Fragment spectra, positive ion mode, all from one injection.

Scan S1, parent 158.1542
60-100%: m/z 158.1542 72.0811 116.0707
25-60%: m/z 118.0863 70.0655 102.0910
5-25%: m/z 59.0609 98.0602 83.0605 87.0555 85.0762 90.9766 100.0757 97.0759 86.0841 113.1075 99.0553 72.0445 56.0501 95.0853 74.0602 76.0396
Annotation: Likely formula C9H19NO ([M+H]+, ion C9H20NO+). RT 0.1 min.

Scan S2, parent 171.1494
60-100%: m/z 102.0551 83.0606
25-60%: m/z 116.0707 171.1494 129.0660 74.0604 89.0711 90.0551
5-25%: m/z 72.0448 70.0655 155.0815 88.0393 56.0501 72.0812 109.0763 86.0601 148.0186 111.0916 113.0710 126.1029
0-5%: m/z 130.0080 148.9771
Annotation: Ion formula C9H19N2O+; adduct and structure open. This scan alone may not settle the call. RT 0.1 min.

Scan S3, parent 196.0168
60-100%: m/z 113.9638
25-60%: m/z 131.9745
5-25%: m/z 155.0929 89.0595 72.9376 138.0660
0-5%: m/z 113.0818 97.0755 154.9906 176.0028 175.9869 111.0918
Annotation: Reads as iron adduct ion (FeC6H10N3O+). (p = 0.50). RT 0.2 min.

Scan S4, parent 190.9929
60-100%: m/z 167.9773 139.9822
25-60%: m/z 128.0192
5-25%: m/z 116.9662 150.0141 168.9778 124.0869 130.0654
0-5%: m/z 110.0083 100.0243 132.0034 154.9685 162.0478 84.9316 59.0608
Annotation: Likely inorganic or metal-containing ion. (p = 0.80). RT 0.2 min.

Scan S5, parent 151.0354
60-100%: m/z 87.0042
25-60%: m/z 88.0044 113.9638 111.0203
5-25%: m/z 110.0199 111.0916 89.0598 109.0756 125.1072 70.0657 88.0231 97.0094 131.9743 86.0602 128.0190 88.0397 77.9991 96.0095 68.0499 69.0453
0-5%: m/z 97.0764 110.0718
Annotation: Reads as magnesium adduct ion (MgC5H7N2O2+). This scan alone may not settle the call. (p = 0.77). RT 0.2 min.

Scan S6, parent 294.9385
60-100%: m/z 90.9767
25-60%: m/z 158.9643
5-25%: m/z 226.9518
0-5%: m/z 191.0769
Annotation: Likely inorganic or metal-containing ion. (p = 0.80). RT 0.2 min.

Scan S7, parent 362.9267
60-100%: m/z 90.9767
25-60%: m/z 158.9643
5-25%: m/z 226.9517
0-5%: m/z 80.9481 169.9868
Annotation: Likely inorganic or metal-containing ion. (p = 0.80). RT 0.2 min.

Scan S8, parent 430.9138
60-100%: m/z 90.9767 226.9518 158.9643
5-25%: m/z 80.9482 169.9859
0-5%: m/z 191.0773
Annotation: Reads as salt cluster ion (C6H6O12Na7+). (p = 0.84). RT 0.2 min.

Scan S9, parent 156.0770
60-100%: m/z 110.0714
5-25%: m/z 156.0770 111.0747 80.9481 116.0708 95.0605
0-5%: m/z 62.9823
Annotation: Likely histidine, NC(Cc1c[nH]cn1)C(=O)O (C6H9N3O2, [M+H]+). (p = 0.89). RT 0.2 min.
Possible structures for C6H9N3O2 [M+H]+ (probability): histidine, NC(Cc1c[nH]cn1)C(=O)O, p=89%; other, p=11%
Peak assignments: 95.0605: C5H7N2+; 110.0714: C5H8N3+ histidine immonium; 116.0708: C5H10NO2+; 156.0770: C6H10N3O2+ (precursor)

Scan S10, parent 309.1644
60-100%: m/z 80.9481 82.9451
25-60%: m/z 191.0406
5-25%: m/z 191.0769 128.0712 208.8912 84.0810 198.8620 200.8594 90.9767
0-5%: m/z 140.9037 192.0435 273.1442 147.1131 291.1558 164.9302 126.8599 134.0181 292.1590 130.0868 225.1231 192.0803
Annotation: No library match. No formula scored well. Fragments with one fitting formula: 128.0712 C6H10NO2+, 84.0810 C5H10N+. RT 0.3 min.

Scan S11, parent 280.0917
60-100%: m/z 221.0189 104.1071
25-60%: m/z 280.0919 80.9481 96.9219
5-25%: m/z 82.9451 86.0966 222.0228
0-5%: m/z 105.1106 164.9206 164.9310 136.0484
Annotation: Tentatively Glycero-3-phosphocholine, C[N+](C)(C)CCOP(=O)([O-])OCC(O)CO (C8H20NO6P, [M+Na]+). Class: Glycerophospholipids. This scan alone may not settle the call. (p = 0.65). RT 0.3 min.
Possible structures for C8H20NO6P [M+Na]+ (probability): Glycero-3-phosphocholine, C[N+](C)(C)CCOP(=O)([O-])OCC(O)CO, p=65%; beta-glycerylphosphocholine, C[N+](C)(C)CCOP(=O)([O-])OC(CO)CO, p=5%; other, p=30%
Peak assignments: 86.0966: C5H12N+; 104.1071: C5H14NO+; 221.0189: C5H11NaO6P+; 280.0919: C8H20NNaO6P+ (precursor)

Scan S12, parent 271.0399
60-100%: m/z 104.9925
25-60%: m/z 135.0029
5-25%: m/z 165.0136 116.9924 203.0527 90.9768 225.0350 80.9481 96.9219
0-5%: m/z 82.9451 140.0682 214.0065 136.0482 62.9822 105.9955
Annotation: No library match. Candidate ion formulas, none certain: C8H16O6PS+ 0.09. Neutral losses: CH2O2 to 225.0350, C6H12O6 to 90.9768. RT 0.3 min.

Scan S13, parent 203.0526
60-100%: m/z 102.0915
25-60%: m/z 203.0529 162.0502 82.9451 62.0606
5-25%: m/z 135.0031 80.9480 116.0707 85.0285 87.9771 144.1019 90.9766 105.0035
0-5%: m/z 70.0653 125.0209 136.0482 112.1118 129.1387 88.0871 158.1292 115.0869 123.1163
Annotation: Likely formula C6H12O6 ([M+Na]+, ion C6H12NaO6+). RT 0.3 min.

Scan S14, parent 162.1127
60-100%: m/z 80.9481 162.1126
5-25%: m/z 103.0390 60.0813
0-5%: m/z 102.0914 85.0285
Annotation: Ion formula C7H16NO3+; adduct and structure open. RT 0.3 min.

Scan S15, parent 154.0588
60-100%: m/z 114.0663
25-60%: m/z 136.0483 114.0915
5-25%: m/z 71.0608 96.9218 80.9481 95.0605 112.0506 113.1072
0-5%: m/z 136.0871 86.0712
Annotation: Best ion formula, uncertain: C4H9N3NaO2+. This spectrum alone may not be enough to confirm it. (p = 0.80). RT 0.3 min.
Possible structures for C4H9N3O2 [M+Na]+ (probability): Creatine, CN(CC(=O)O)C(=N)N, p=16%; 2-carbamimidamidopropanoic acid, CC(NC(=N)N)C(=O)O, p=4%; other, p=80%
Peak assignments: 71.0608: C3H7N2+; 112.0506: C4H6N3O+; 114.0663: C4H8N3O+; 136.0483: C4H7N3NaO+

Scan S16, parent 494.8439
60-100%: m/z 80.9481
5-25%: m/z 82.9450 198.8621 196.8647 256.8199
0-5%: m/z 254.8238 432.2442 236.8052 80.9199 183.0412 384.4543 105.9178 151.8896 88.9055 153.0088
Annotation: Likely inorganic or metal-containing ion. (p = 0.80). RT 0.3 min.

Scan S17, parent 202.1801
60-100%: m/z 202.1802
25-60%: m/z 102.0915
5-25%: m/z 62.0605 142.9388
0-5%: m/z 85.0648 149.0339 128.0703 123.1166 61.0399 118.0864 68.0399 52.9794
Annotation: Likely 4-Hydroxy-1-(2-hydroxyethyl)-2,2,6,6-tetramethylpiperidine, CC1(C)CC(O)CC(C)(C)N1CCO (C11H23NO2, [M+H]+). (p = 0.77). RT 0.3 min.
Possible structures for C11H23NO2 [M+H]+ (probability): 4-Hydroxy-1-(2-hydroxyethyl)-2,2,6,6-tetramethylpiperidine, CC1(C)CC(O)CC(C)(C)N1CCO, p=77%; 1-(2-hydroxyethyl)-2,2,5,6-tetramethylpiperidin-4-ol, CC1C(O)CC(C)(C)N(CCO)C1C, p=4%; 1-(2-hydroxyethyl)-2,2,5,5-tetramethylpiperidin-4-ol, CC1(C)CN(CCO)C(C)(C)CC1O, p=4%; other, p=15%
Peak assignments: 62.0605: C2H8NO+; 85.0648: C5H9O+; 102.0915: C5H12NO+; 202.1802: C11H24NO2+ (precursor)

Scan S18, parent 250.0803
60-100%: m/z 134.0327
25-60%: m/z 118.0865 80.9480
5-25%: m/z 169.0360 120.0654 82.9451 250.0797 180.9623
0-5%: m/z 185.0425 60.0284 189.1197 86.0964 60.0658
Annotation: Tentatively Deoxycytidine, N=c1ccn(C2CC(O)C(CO)O2)c(O)n1 or a related isomer (C9H13N3O4, [M+Na]+). (p = 0.53). RT 0.3 min.
Possible structures for C9H13N3O4 [M+Na]+ (probability): Deoxycytidine, N=c1ccn(C2CC(O)C(CO)O2)c(O)n1, p=47%; CC1OC(n2ccc(N)nc2=O)C(O)C1O, p=6%; Nc1ccn(CC2OCC(CO)O2)c(=O)n1, p=4%; other, p=43%
Peak assignments: 86.0964: C5H12N+; 118.0865: C5H12NO2+; 120.0654: C4H10NO3+; 134.0327: C4H5N3NaO+; 250.0797: C9H13N3NaO4+ (precursor)

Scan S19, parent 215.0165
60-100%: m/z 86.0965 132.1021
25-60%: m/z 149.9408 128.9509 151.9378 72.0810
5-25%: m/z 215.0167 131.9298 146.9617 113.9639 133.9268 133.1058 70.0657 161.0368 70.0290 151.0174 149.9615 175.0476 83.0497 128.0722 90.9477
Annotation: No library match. No formula scored well. RT 0.4 min.

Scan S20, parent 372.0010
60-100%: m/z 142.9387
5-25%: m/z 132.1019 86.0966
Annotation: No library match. No formula scored well. Fragments with one fitting formula: 132.1019 C6H14NO2+, 86.0966 C5H12N+. RT 0.4 min.

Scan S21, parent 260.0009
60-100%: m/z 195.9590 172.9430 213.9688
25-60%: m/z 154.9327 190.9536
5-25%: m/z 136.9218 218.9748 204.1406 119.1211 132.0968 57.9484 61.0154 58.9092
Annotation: Likely inorganic or metal-containing ion. (p = 0.80). RT 0.4 min.

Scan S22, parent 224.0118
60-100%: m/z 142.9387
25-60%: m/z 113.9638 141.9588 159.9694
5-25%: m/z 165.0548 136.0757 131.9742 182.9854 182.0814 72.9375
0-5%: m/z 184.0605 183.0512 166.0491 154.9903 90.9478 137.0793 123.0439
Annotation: Likely inorganic or metal-containing ion. (p = 0.80). RT 0.4 min.

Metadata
Organism: Rattus norvegicus
Acquired on: Q Exactive
Preparation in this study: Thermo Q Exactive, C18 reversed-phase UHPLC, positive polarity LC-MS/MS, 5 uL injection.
Sample: method: C18 RP-UHPLC, Q Exactive, positive mode; material: plasma
Repository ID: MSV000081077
